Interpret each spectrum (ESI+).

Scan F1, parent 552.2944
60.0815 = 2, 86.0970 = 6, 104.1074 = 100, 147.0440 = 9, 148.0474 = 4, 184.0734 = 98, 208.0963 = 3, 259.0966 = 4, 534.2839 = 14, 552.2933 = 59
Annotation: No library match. Candidate ion formulas, none certain: C30H43NNaO7+ (80% of fragment height). Precursor loses H2O to 534.2839. Fragments with one fitting formula: 104.1074 C5H14NO+, 86.0970 C5H12N+. Commonly read as 104.1074 (choline), though other structures fit. Retention time: 337 s.

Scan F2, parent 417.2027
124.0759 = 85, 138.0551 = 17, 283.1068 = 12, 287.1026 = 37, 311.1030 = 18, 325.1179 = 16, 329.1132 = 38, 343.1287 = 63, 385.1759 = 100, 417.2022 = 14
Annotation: Ion C22H29N2O6+, likely [M+H]+ of C22H28N2O6; structure open. Retention time: 387 s.
Peaks: m/z 417.2022 C22H29N2O6+ (precursor); m/z 385.1759 C21H25N2O5+ loss of CH4O; m/z 343.1287 C18H19N2O5+ loss of C4H10O; m/z 329.1132 C17H17N2O5+ loss of C5H12O; m/z 287.1026 C15H15N2O4+ loss of C7H14O2; m/z 138.0551 C7H8NO2+; m/z 124.0759 C7H10NO+

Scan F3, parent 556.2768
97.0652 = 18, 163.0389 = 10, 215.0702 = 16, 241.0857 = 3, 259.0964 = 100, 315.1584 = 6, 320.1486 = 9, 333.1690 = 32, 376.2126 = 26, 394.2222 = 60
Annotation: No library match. Candidate ion formulas, none certain: C27H42NO11+ (82% of fragment height). Precursor loses C6H12O6 to 376.2126. Fragments with one fitting formula: 97.0652 C6H9O+. Retention time: 354 s.

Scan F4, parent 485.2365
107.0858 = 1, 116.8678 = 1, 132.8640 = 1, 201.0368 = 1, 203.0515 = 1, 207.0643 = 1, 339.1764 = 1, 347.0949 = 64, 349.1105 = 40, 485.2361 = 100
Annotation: [M+Na]+ of C22H38O10; a weak lead is Linalool-3-Rutinoside, C=CC(C)(CCC=C(C)C)OC1OC(COC2OC(C)C(O)C(O)C2O)C(O)C(O)C1O or something close to it. Retention time: 322 s.
Peaks: m/z 485.2361 C22H38NaO10+ (precursor); m/z 349.1105 C12H22NaO10+ loss of C10H16; m/z 347.0949 C12H20NaO10+ loss of C10H18
Chance of each structure for C22H38O10 [M+Na]+: Linalool-3-Rutinoside, C=CC(C)(CCC=C(C)C)OC1OC(COC2OC(C)C(O)C(O)C2O)C(O)C(O)C1O 0.27; C=CC(C)(CCC=C(C)C)OC1OC(CO)C(O)C(OC2OC(C)C(O)C(O)C2O)C1O 0.05; C=CC(C)(CCC=C(C)C)OC1OC(CO)C(O)C(O)C1OC1OC(C)C(O)C(O)C1O 0.04; something else 0.64

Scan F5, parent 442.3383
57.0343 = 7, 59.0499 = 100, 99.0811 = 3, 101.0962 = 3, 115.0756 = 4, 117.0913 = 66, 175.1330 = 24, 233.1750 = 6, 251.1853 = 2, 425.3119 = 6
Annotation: [M+NH4]+ of C21H44O8, probably PPG (7), CC(O)COC(C)COC(C)COC(C)COC(C)COC(C)COC(C)CO. Class: Organooxygen compounds. Retention time: 372 s.
Peaks: m/z 425.3119 C21H45O8+ loss of NH3; m/z 233.1750 C12H25O4+; m/z 175.1330 C9H19O3+; m/z 117.0913 C6H13O2+; m/z 59.0499 C3H7O+; m/z 57.0343 C3H5O+
Chance of each structure for C21H44O8 [M+NH4]+: PPG (7), CC(O)COC(C)COC(C)COC(C)COC(C)COC(C)COC(C)CO 0.86; CC(O)COCC(C)OCC(C)OCC(C)OCC(C)OCC(C)OCC(C)O 0.03; something else 0.11

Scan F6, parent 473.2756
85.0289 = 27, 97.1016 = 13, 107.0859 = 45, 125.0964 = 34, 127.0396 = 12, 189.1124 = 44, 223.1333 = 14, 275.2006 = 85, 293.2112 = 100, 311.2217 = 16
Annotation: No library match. Candidate ion formulas, none certain: C24H41O9+ (100% of fragment height). If C24H41O9+: fragments: 311.2217 C18H31O4+, 293.2112 C18H29O3+, 275.2006 C18H27O2+, 223.1333 C13H19O3+, 189.1124 C9H17O4+, 127.0396 C6H7O3+, 125.0964 C8H13O+, 107.0859 C8H11+, 97.1016 C7H13+, 85.0289 C4H5O2+. Precursor loses C6H10O5 to 311.2217, C6H12O6 to 293.2112. Retention time: 339 s.

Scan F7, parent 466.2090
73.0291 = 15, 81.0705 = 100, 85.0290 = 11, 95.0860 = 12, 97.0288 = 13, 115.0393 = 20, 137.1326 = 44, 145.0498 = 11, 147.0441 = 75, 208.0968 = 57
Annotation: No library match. Candidate ion formulas, none certain: C23H32NO9+ (98% of fragment height). Fragments with one fitting formula: 145.0498 C6H9O4+, 137.1326 C10H17+, 115.0393 C5H7O3+, 97.0288 C5H5O2+, 95.0860 C7H11+, 85.0290 C4H5O2+, 81.0705 C6H9+, 73.0291 C3H5O2+. Retention time: 325 s.

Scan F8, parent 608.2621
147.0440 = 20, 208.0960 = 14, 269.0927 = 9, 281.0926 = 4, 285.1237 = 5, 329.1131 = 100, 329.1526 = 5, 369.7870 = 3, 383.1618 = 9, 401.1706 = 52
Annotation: Ion C27H41F3N3O7S+, likely [M+H]+ of C27H40F3N3O7S; structure open. Retention time: 384 s.
Peaks: m/z 208.0960 C9H16F2NS+; m/z 147.0440 C9H7O2+
Chance of each structure for C27H40F3N3O7S [M+H]+: CC1CN(C(C)COS(=O)(=O)O)C(=O)c2cc(NC(=O)CCC(F)(F)F)ccc2OC1CN(C)CC1CCCCC1 (in silico) 0.19; something else 0.81

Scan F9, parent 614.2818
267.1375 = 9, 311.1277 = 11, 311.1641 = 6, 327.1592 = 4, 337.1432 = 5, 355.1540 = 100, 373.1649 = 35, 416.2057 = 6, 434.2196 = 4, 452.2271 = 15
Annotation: Ion formula C29H44NO13+; adduct and structure open. Much of the strong signal is not assigned to this ion. Retention time: 330 s.

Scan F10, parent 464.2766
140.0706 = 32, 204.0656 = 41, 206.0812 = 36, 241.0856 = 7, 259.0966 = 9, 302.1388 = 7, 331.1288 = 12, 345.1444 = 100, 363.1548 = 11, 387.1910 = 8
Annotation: Ion formula probably C27H39NNaO4+. Another ion of the same compound would help confirm this. Retention time: 350 s.

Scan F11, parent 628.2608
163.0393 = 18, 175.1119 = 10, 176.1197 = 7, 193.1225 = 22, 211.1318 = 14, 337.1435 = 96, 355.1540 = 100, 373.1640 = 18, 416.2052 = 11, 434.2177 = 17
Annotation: Ion formula probably C29H42NO14+. Retention time: 342 s.
Peaks: m/z 434.2177 C23H32NO7+ loss of C6H10O7; m/z 416.2052 C20H32O9+•; m/z 373.1640 C21H25O6+; m/z 355.1540 C21H23O5+; m/z 337.1435 C21H21O4+; m/z 193.1225 C12H17O2+; m/z 175.1119 C12H15O+; m/z 163.0393 C9H7O3+

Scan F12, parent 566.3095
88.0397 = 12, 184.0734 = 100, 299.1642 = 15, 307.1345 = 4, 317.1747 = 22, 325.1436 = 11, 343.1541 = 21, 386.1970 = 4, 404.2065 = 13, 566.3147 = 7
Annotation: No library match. Candidate ion formulas, none certain: C31H45NNaO7+ (100% of fragment height). Fragments with one fitting formula: 88.0397 C3H6NO2+. Retention time: 373 s.

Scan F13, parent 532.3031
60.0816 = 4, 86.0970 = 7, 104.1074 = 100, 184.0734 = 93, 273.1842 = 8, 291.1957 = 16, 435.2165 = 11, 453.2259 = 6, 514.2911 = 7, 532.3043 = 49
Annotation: Probably PC 18:3, C26H46NO8P, as [M+H]+. Retention time: 377 s.
Peaks: m/z 532.3043 C26H47NO8P+ (precursor); m/z 435.2165 C20H36O8P+ loss of C6H11N; m/z 291.1957 C18H27O3+; m/z 273.1842 C18H25O2+; m/z 184.0734 C5H15NO4P+; m/z 104.1074 C5H14NO+; m/z 86.0970 C5H12N+

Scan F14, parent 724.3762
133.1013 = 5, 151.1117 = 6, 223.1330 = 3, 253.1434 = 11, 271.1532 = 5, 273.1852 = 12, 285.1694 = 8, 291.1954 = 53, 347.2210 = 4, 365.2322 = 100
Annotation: Ion formula probably C33H58NO16+. A better scan would help confirm this. Retention time: 374 s.
Peaks: m/z 365.2322 C21H33O5+; m/z 347.2210 C21H31O4+; m/z 291.1954 C18H27O3+; m/z 285.1694 C15H25O5+; m/z 273.1852 C18H25O2+; m/z 271.1532 C14H23O5+; m/z 253.1434 C14H21O4+; m/z 151.1117 C10H15O+; m/z 133.1013 C10H13+

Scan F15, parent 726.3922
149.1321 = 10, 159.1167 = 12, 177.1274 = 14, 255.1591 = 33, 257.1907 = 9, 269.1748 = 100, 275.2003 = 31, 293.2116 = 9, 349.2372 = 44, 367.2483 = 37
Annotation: Ion formula probably C33H60NO16+. A better scan would help confirm this. Retention time: 352 s.
Peaks: m/z 367.2483 C21H35O5+; m/z 349.2372 C21H33O4+; m/z 293.2116 C18H29O3+; m/z 275.2003 C18H27O2+; m/z 269.1748 C15H25O4+; m/z 257.1907 C18H25O+; m/z 255.1591 C14H23O4+; m/z 177.1274 C12H17O+; m/z 159.1167 C12H15+; m/z 149.1321 C11H17+

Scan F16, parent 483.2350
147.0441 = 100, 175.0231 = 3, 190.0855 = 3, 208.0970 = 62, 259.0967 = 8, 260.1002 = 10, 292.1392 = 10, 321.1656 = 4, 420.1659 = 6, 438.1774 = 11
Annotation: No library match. Candidate ion formulas, none certain: C23H35N2O9+ (78% of fragment height). Precursor loses C2H7N to 438.1774. Retention time: 342 s.

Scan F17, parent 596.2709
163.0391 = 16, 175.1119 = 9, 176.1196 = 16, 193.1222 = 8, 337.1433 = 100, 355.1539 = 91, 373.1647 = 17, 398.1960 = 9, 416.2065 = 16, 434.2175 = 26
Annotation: Ion C29H42NO12+, likely [M+H]+ of C29H41NO12; structure open. Retention time: 342 s.
Peaks: m/z 434.2175 C23H32NO7+ loss of C6H10O5; m/z 416.2065 C23H30NO6+ loss of C6H12O6; m/z 398.1960 C23H28NO5+ loss of C6H14O7; m/z 373.1647 C21H25O6+; m/z 355.1539 C21H23O5+; m/z 193.1222 C12H17O2+; m/z 176.1196 C12H16O+•; m/z 175.1119 C12H15O+; m/z 163.0391 C9H7O3+

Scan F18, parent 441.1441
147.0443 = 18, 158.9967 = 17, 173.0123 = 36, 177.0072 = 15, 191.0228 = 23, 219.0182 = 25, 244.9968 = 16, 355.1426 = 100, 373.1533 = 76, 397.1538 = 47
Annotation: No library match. Candidate ion formulas, none certain: C17H31O9P2+ (85% of fragment height). The first would be C17H30O9P2 as [M+H]+. If C17H31O9P2+: main product ions: 397.1538 C16H31O7P2+, 355.1426 C14H29O6P2+, 244.9968 C5H11O7P2+, 219.0182 C4H13O6P2+, 191.0228 C3H13O5P2+, 177.0072 C2H11O5P2+, 173.0123 C3H11O4P2+, 158.9967 C2H9O4P2+, 147.0443 C9H7O2+. Precursor loses CO2 to 397.1538, C3H2O3 to 355.1426. Retention time: 366 s.

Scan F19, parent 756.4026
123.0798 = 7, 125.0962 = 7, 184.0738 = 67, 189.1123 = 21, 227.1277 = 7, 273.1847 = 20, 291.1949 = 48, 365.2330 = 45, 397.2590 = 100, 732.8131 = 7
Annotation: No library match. No confident formula. Fragments with one fitting formula: 125.0962 C8H13O+. Retention time: 334 s.

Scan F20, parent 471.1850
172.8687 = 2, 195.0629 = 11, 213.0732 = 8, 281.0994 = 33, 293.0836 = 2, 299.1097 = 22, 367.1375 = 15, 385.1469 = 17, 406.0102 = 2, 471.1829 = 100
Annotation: [M+Na]+ of C20H32O11, probably CC(O)CC(=O)OC(C)CC(=O)OC(C)CC(=O)OC(C)CC(=O)OC(C)CC(=O)O. Class: Carboxylic acids and derivatives. Retention time: 379 s.
Peaks: m/z 471.1829 C20H32NaO11+ (precursor); m/z 385.1469 C16H26NaO9+ loss of C4H6O2; m/z 367.1375 C16H24NaO8+ loss of C4H8O3; m/z 299.1097 C12H20NaO7+ loss of C8H12O4; m/z 293.0836 C9H18NaO9+ loss of C11H14O2; m/z 281.0994 C12H18NaO6+ loss of C8H14O5; m/z 213.0732 C8H14NaO5+; m/z 195.0629 C8H12NaO4+
Chance of each structure for C20H32O11 [M+Na]+: CC(O)CC(=O)OC(C)CC(=O)OC(C)CC(=O)OC(C)CC(=O)OC(C)CC(=O)O 0.78; something else 0.22

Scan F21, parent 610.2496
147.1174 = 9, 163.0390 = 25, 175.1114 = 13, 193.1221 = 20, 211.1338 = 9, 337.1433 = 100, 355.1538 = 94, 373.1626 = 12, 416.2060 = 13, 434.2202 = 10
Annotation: Ion C29H40NO13+, likely [M+H]+ of C29H39NO13; structure open. Retention time: 342 s.
Peaks: m/z 416.2060 C23H30NO6+ loss of C6H10O7; m/z 355.1538 C21H23O5+; m/z 337.1433 C21H21O4+; m/z 211.1338 C12H19O3+; m/z 193.1221 C12H17O2+; m/z 175.1114 C12H15O+; m/z 163.0390 C9H7O3+; m/z 147.1174 C11H15+

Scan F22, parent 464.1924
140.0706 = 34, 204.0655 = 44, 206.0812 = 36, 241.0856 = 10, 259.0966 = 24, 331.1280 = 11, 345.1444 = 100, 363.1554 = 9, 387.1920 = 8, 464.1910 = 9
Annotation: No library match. No confident formula. Fragments with one fitting formula: 140.0706 C7H10NO2+. Retention time: 349 s.

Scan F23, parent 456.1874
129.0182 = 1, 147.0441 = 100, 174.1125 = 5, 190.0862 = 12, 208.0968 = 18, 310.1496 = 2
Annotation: Ion formula probably C21H30NO10+. Retention time: 317 s.
Peaks: m/z 208.0968 C11H14NO3+; m/z 190.0862 C11H12NO2+; m/z 174.1125 C8H16NO3+; m/z 147.0441 C9H7O2+

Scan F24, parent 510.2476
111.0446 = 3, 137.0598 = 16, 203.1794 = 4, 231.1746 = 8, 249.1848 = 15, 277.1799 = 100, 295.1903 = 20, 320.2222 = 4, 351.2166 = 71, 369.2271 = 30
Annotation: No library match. Candidate ion formulas, none certain: C22H41NO10P+ (100% of fragment height); C29H36NO7+ (100% of fragment height). Retention time: 328 s.

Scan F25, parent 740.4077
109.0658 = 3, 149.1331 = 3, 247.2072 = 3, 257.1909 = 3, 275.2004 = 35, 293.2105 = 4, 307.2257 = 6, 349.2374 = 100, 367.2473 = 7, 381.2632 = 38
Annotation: Ion C34H62NO16+, likely [M+NH4]+ of C34H58O16; structure open. Retention time: 388 s.
Peaks: m/z 381.2632 C22H37O5+; m/z 367.2473 C21H35O5+; m/z 349.2374 C21H33O4+; m/z 293.2105 C18H29O3+; m/z 275.2004 C18H27O2+

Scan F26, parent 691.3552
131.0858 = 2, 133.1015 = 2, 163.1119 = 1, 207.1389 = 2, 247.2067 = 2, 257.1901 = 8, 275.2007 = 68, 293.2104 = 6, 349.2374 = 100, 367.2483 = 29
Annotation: [M+H]+ of C33H54O15; a weak lead is CCC=CCC1C(=O)C=CC1CCCCCCCC(=O)OC(CO)COC1OC(COC2OC(CO)C(O)C(O)C2O)C(O)C(O)C1O or something close to it. Retention time: 371 s.
Peaks: m/z 367.2483 C21H35O5+; m/z 349.2374 C21H33O4+; m/z 293.2104 C18H29O3+; m/z 275.2007 C18H27O2+; m/z 257.1901 C18H25O+

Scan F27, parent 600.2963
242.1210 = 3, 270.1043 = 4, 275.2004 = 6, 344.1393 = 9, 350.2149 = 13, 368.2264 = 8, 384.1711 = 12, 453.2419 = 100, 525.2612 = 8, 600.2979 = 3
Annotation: Ion formula probably C28H46N3O9S+. Another ion of the same compound would help confirm this. Retention time: 365 s.
Peaks: m/z 600.2979 C28H46N3O9S+ (precursor); m/z 453.2419 C23H37N2O5S+ loss of C5H9NO4; m/z 384.1711 C18H28N2O5S+•; m/z 368.2264 C20H34NO3S+; m/z 350.2149 C20H32NO2S+; m/z 275.2004 C18H27O2+

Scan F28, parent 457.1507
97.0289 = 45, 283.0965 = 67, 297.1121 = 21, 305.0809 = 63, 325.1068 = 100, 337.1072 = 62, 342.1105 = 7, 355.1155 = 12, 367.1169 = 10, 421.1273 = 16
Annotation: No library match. Candidate ion formulas, none certain: C24H25O9+ (92% of fragment height); C25H21N4O5+ (91% of fragment height). If C24H25O9+: assigned ions: 421.1273 C24H21O7+, 367.1169 C21H19O6+, 337.1072 C20H17O5+, 325.1068 C19H17O5+, 305.0809 C19H13O4+, 297.1121 C18H17O4+, 283.0965 C17H15O4+, 97.0289 C5H5O2+. Retention time: 362 s.

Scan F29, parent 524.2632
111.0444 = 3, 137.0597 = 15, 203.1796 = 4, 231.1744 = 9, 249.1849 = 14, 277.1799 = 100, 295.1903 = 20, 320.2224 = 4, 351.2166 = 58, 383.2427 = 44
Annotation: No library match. Candidate ion formulas, none certain: C30H38NO7+ (94% of fragment height). Retention time: 369 s.

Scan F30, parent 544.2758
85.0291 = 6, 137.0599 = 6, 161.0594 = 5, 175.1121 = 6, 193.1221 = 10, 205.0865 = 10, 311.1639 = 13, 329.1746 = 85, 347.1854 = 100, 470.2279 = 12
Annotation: Ion C26H42NO11+, likely [M+NH4]+ of C26H38O11; structure open. Retention time: 358 s.
Peaks: m/z 347.1854 C20H27O5+ loss of C6H15NO6; m/z 205.0865 C12H13O3+; m/z 193.1221 C12H17O2+; m/z 175.1121 C12H15O+; m/z 161.0594 C10H9O2+; m/z 137.0599 C8H9O2+; m/z 85.0291 C4H5O2+

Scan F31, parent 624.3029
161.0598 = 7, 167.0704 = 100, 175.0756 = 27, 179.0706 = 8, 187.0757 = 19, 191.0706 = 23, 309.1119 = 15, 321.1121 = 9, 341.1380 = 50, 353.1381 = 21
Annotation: Ion C31H46NO12+, likely [M+NH4]+ of C31H42O12; structure open. Retention time: 394 s.
Peaks: m/z 341.1380 C20H21O5+; m/z 321.1121 C20H17O4+; m/z 309.1119 C19H17O4+; m/z 191.0706 C11H11O3+; m/z 187.0757 C12H11O2+; m/z 179.0706 C10H11O3+; m/z 175.0756 C11H11O2+; m/z 167.0704 C9H11O3+; m/z 161.0598 C10H9O2+
Chance of each structure for C31H42O12 [M+NH4]+: CCCCOCC=Cc1cc(OC)c2c(c1)C(COC1OC(CO)C(O)C(O)C1O)C(c1cc(OC)c(O)c(OC)c1)O2 (in silico) 0.12; CCCCOCC=Cc1cc(OC)c2c(c1)C(CO)C(c1cc(OC)c(OC3OC(CO)C(O)C(O)C3O)c(OC)c1)O2 (in silico) 0.05; something else 0.83

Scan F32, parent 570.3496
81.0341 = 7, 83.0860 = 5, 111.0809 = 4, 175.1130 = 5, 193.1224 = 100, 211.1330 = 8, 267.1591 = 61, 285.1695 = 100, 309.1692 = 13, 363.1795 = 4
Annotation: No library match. No confident formula. Fragments with one fitting formula: 83.0860 C6H11+, 81.0341 C5H5O+. Retention time: 387 s.

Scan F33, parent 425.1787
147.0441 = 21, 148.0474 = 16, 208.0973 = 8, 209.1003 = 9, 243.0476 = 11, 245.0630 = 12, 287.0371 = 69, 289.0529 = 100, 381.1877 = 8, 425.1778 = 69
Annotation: Ion formula probably C19H30NaO9+. Retention time: 365 s.
Peaks: m/z 425.1778 C19H30NaO9+ (precursor); m/z 381.1877 C18H30NaO7+ loss of CO2; m/z 289.0529 C9H14NaO9+ loss of C10H16; m/z 287.0371 C9H12NaO9+ loss of C10H18; m/z 245.0630 C8H14NaO7+ loss of C11H16O2; m/z 243.0476 C8H12NaO7+ loss of C11H18O2; m/z 147.0441 C9H7O2+

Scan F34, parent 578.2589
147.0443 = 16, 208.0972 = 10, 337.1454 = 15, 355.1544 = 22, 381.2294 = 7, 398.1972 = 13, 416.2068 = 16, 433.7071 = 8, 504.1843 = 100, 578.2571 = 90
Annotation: Ion formula probably C29H40NO11+. Another ion of the same compound would help confirm this. Retention time: 350 s.

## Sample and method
Source: Pachystachys lutea
MS platform: Orbitrap Fusion
Material: leaf
Setting: botanical garden, adult live plants
Dataset: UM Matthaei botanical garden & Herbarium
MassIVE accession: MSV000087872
